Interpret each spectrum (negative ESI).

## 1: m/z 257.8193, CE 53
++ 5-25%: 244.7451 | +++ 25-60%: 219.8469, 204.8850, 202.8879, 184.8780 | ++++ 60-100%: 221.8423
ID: Reads as inorganic or metal-containing ion. It comes off at 1729 s.

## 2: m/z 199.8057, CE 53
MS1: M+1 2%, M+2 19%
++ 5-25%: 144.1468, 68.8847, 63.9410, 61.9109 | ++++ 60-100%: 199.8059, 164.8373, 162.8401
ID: Reads as inorganic or metal-containing ion. It comes off at 1732 s.

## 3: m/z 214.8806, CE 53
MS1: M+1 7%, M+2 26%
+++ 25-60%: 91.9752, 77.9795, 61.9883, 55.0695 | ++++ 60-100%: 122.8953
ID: Reads as inorganic or metal-containing ion. This scan alone may not settle the call. It comes off at 1732 s.

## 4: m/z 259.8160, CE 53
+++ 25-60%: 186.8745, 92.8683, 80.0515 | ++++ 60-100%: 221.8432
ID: Reads as inorganic or metal-containing ion. It comes off at 1732 s.

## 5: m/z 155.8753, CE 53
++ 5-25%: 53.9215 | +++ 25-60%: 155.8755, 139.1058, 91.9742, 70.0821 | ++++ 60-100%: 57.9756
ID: Reads as inorganic or metal-containing ion. It comes off at 1732 s.

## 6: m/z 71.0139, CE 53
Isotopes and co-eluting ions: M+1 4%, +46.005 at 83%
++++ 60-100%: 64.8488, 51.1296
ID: Best ion formula, uncertain: C3H3O2-. This ion alone may not settle the call. Some main peaks are unassigned, so the spectrum may be mixed. It comes off at 1733 s.

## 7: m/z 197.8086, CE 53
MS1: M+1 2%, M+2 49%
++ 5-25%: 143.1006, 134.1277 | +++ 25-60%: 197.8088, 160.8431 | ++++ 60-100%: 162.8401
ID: Reads as inorganic or metal-containing ion. It comes off at 1742 s.

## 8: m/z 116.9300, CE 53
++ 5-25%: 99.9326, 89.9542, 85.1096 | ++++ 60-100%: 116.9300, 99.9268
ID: Reads as inorganic or metal-containing ion. The spectrum may be mixed. It comes off at 1742 s.

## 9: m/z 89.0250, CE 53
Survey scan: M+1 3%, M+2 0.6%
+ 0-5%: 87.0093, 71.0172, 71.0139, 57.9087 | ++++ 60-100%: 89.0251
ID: Likely formula C3H6O3 ([M-H]-, ion C3H5O3-). It comes off at 1745 s.
Structure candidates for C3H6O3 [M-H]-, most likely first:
Lactic acid, CC(O)C(=O)O: 0.07
Dihydroxyacetone, O=C(CO)CO: 0.07
1,1-dihydroxypropan-2-one, CC(=O)C(O)O: 0.07
prop-2-ene-1,1,2-triol, C=C(O)C(O)O: 0.06
Glyceraldehyde, O=CC(O)CO: 0.06
not listed: 0.67
Annotated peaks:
71.0139 C3H3O2-
89.0251 C3H5O3- (precursor)

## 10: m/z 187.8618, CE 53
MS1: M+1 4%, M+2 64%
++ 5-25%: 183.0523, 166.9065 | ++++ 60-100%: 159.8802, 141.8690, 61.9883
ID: Reads as inorganic or metal-containing ion. This scan alone may not settle the call. It comes off at 1745 s.

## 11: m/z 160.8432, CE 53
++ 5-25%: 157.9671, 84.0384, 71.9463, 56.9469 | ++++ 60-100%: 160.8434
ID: Reads as inorganic or metal-containing ion. It comes off at 1749 s.

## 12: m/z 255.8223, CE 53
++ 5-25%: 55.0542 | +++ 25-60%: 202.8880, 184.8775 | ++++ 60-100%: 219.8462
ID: Reads as inorganic or metal-containing ion. It comes off at 1749 s.

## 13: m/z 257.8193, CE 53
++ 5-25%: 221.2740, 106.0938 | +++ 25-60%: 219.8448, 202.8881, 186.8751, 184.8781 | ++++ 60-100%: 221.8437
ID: Reads as inorganic or metal-containing ion. It comes off at 1753 s.

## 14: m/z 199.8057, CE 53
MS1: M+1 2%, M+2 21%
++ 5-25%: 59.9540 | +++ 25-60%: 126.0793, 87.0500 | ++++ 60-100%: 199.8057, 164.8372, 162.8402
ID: Reads as inorganic or metal-containing ion. It comes off at 1756 s.

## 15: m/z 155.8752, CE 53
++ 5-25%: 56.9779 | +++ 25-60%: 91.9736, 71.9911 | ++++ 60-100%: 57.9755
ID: Reads as inorganic or metal-containing ion. This scan alone may not settle the call. It comes off at 1756 s.

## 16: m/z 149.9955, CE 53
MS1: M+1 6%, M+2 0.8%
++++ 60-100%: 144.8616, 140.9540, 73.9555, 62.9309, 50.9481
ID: Reads as inorganic or metal-containing ion. It comes off at 1757 s.

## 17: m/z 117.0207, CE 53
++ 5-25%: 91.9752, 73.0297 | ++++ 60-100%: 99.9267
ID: Reads as inorganic or metal-containing ion. This scan alone may not settle the call. The spectrum may be mixed. It comes off at 1763 s.

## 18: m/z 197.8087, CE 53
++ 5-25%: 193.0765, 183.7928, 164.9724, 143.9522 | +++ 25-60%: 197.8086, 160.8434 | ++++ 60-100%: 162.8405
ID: Reads as inorganic or metal-containing ion. This scan alone may not settle the call. It comes off at 1766 s.

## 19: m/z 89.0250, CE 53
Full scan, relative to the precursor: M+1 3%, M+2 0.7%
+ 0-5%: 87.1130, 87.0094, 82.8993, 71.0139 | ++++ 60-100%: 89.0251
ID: Best ion formula, uncertain: C3H5O3-. It comes off at 1769 s.
Structure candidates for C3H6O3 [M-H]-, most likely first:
Dihydroxyacetone, O=C(CO)CO: 0.07
Lactic acid, CC(O)C(=O)O: 0.07
1,1-dihydroxypropan-2-one, CC(=O)C(O)O: 0.07
prop-2-ene-1,1,2-triol, C=C(O)C(O)O: 0.06
3,3-dihydroxypropanal, O=CCC(O)O: 0.05
not listed: 0.68
Annotated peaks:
71.0139 C3H3O2-
89.0251 C3H5O3- (precursor)

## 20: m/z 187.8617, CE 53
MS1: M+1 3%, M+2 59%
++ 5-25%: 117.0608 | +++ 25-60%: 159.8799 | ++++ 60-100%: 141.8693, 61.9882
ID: Reads as inorganic or metal-containing ion. This scan alone may not settle the call. It comes off at 1770 s.

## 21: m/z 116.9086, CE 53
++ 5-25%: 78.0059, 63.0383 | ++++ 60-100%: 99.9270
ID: Reads as inorganic or metal-containing ion. This scan alone may not settle the call. The spectrum may be mixed. It comes off at 1770 s.

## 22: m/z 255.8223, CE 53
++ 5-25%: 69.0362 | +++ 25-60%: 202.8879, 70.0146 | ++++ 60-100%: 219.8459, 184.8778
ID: Reads as inorganic or metal-containing ion. It comes off at 1774 s.

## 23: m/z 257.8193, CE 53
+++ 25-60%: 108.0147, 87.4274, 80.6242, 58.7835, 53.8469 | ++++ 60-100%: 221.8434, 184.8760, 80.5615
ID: Reads as inorganic or metal-containing ion. This scan alone may not settle the call. It comes off at 1777 s.

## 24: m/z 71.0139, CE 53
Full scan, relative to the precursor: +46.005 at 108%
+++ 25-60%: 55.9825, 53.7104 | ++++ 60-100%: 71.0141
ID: Best ion formula, uncertain: C3H3O2-. This ion alone may not settle the call. It comes off at 1781 s.

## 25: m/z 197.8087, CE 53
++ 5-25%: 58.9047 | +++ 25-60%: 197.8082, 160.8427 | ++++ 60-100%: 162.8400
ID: Reads as inorganic or metal-containing ion. This scan alone may not settle the call. It comes off at 1790 s.

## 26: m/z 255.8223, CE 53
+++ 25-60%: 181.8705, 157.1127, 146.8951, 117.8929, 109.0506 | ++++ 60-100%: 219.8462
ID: Reads as inorganic or metal-containing ion. It comes off at 1798 s.

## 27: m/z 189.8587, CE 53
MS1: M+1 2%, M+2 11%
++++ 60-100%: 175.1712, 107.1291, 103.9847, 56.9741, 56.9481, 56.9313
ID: Reads as inorganic or metal-containing ion. It comes off at 1802 s.

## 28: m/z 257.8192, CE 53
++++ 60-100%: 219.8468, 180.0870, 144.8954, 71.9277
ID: Reads as inorganic or metal-containing ion. It comes off at 1802 s.

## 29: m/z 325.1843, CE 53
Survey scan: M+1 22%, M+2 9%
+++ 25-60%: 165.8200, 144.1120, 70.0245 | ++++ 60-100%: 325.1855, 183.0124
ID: Best ion formula, uncertain: C18H29O3S-. It comes off at 1805 s.

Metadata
Species: Rattus norvegicus
Instrument: Thermo Q Exactive Orbitrap
Health: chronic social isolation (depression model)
Time: 3 weeks treatment
Dose: 15 mg/kg/day
Treatment: fluoxetine
Material: serum
Sample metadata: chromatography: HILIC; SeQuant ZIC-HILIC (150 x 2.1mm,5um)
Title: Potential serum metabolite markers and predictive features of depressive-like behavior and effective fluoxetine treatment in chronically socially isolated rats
